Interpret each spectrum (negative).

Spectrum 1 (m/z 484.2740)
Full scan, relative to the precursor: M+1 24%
79.958   100; 91.993   54; 94.033   18 [C2H8NOS-]; 96.928   21; 273.991   19; 484.275   99 [C25H42NO6S- (precursor)]
ID: Tentatively CC(CC(=O)NCCS(=O)(=O)O)C1CCC2C3C(O)CC4CC(O)CCC4(C)C3CCC12C or a related isomer (C25H43NO6S, [M-H]-). This scan alone may not settle the call. (p = 0.67). tR 245 s. Energy setting: 53.
Structure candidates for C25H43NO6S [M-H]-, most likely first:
- CC(CC(=O)NCCS(=O)(=O)O)C1CCC2C3C(O)CC4CC(O)CCC4(C)C3CCC12C, p=10%
- CC12CCC(O)CC1CCC1C2CC(O)C2(C)C(CCCC(=O)NCCS(=O)(=O)O)CCC12, p=4%
- not listed, p=86%

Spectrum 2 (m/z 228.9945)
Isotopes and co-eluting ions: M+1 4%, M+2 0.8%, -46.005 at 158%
68.996   100 [CF3-]; 69.999   27; 88.904   6; 91.989   23; 112.987   15; 113.991   16; 183.993   8
ID: Composition C4H3F6O4-; not identified further. This scan alone may not settle the call. (p = 0.96). tR 206 s. Energy setting: 53.

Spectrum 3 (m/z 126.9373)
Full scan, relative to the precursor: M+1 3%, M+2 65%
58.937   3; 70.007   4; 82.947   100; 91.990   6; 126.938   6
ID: Reads as inorganic or metal-containing ion. (p = 0.65). tR 205 s. Energy setting: 53.

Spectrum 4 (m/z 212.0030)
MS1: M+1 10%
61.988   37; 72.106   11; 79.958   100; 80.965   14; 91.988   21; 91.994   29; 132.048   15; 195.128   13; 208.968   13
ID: Reads as inorganic or metal-containing ion. (p = 0.80). tR 248 s. Energy setting: 53.

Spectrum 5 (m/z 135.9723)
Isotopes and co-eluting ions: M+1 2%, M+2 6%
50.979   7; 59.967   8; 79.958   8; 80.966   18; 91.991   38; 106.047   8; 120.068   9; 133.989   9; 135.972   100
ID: Reads as inorganic or metal-containing ion. This scan alone may not settle the call. (p = 0.78). tR 222 s. Energy setting: 53.

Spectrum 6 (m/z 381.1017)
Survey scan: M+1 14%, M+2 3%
65.040   13 [C5H5-]; 79.958   72; 91.990   19; 106.044   17; 107.051   28; 119.052   17; 121.031   52; 131.052   11; 133.067   13; 191.186   6; 241.125   11; 253.124   100 [C17H17O2-]; 271.134   30 [C17H19O3-]; 283.134   6 [C18H19O3-]; 301.145   89 [C18H21O4-]; 381.103   61 [C18H21O7S- (precursor)]
ID: Tentatively Enterodiol sulfate, O=S(=O)(O)Oc1cccc(CC(CO)C(CO)Cc2cccc(O)c2)c1 (C18H22O7S, [M-H]-). Likely class: Dibenzylbutane lignans. (p = 0.54). tR 199 s. Energy setting: 53.
Structure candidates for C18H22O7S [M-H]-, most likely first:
- Enterodiol sulfate, O=S(=O)(O)Oc1cccc(CC(CO)C(CO)Cc2cccc(O)c2)c1, p=54%
- not listed, p=46%

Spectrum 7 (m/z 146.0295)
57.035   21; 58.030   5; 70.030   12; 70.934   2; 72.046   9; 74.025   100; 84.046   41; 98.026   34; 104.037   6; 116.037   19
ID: Mass differences fit CH4S to 98.026. Low-mass fragments fit 74.025 C2H4NO2-, 72.046 C3H6NO-, 70.030 C3H4NO-, 58.030 C2H4NO-, 57.035 C3H5O-. The spectrum may be mixed. tR 215 s. Energy setting: 53.

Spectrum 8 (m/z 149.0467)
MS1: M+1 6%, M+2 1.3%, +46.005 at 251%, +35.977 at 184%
59.014   100 [C2H3O2-]; 71.014   31 [C3H3O2-]; 75.917   15; 91.990   21; 91.995   19
ID: Ion formula probably C5H9O5-. (p = 0.81). tR 212 s. Energy setting: 53.

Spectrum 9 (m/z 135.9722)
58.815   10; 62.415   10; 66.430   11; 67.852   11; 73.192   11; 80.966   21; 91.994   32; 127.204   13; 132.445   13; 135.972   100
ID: Reads as inorganic or metal-containing ion. This scan alone may not settle the call. (p = 0.78). tR 244 s. Energy setting: 53.

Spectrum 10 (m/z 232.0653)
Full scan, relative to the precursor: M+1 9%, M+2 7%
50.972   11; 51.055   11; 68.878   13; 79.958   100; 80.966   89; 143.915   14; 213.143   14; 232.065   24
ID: Candidate ion formulas, none certain: C9H14NO4S-, score 0.52. The first would be C9H15NO4S as [M-H]-. tR 222 s. Energy setting: 53.

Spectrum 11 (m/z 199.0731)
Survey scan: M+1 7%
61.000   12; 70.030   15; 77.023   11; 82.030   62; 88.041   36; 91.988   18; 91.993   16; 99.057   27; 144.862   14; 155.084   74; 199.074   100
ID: Ion formula probably C8H11N2O4-. tR 199 s. Energy setting: 53.

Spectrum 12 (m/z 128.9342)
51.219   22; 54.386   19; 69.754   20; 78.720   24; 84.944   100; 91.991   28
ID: Reads as inorganic or metal-containing ion. This scan alone may not settle the call. (p = 0.78). tR 229 s. Energy setting: 53.

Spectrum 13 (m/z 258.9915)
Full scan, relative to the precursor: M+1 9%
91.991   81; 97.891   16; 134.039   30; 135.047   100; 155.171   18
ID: Composition C9H7O7S-; not identified further. This scan alone may not settle the call. Much of the strong signal is not assigned to this ion. tR 232 s. Energy setting: 53.

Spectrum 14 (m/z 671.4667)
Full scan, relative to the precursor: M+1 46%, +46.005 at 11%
78.960   100 [O3P-]; 91.992   5; 106.060   3; 152.998   7; 255.233   13 [C16H31O2-]; 306.023   3; 338.777   3; 437.041   4; 671.467   14 [C37H68O8P- (precursor)]
ID: Likely formula C37H69O8P ([M-H]-, ion C37H68O8P-). (p = 0.88). tR 209 s. Energy setting: 53.

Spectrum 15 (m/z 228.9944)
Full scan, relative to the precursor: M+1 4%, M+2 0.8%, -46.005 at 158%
68.996   100 [CF3-]; 112.987   30; 182.990   7 [C3HF6O2-]
ID: Ion formula probably C4H3F6O4-. (p = 0.84). tR 235 s. Energy setting: 53.

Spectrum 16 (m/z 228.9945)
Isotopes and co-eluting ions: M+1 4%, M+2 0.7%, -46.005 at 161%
68.996   100 [CF3-]; 112.987   28; 182.990   8 [C3HF6O2-]
ID: Ion formula probably C4H3F6O4-. (p = 0.84). tR 212 s. Energy setting: 53.

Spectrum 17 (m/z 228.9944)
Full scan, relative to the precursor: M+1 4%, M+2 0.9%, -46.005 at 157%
53.903   5; 68.996   100 [CF3-]; 69.999   38; 112.987   21; 113.990   16; 203.973   8
ID: Composition C4H3F6O4-; not identified further. This scan alone may not settle the call. (p = 0.97). tR 231 s. Energy setting: 53.

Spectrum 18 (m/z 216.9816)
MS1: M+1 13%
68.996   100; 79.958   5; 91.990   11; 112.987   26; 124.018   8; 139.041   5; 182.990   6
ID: Ion formula probably C7H5O6S-. This scan alone may not settle the call. Much of the strong signal is not assigned to this ion. tR 199 s. Energy setting: 53.

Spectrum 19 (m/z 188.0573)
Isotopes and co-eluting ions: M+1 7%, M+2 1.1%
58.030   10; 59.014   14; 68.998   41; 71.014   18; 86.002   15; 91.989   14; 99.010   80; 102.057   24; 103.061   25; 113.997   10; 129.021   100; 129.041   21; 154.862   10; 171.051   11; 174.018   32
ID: Mass differences fit C3H2O3 to 102.057, C5H7NO3 to 59.014. Low-mass fragments fit 71.014 C3H3O2-, 59.014 C2H3O2-, 58.030 C2H4NO-. tR 206 s. Energy setting: 53.

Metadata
Sample origin: Mus musculus
Instrument: Thermo Q Exactive Orbitrap
Preparation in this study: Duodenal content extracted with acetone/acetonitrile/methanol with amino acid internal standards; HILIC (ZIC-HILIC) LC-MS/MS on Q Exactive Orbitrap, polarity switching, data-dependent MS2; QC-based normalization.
Material: duodenum intestinal content
Time: 4 h after injection
Treatment: intracerebroventricular leptin
Dose: 3 µg per mouse
This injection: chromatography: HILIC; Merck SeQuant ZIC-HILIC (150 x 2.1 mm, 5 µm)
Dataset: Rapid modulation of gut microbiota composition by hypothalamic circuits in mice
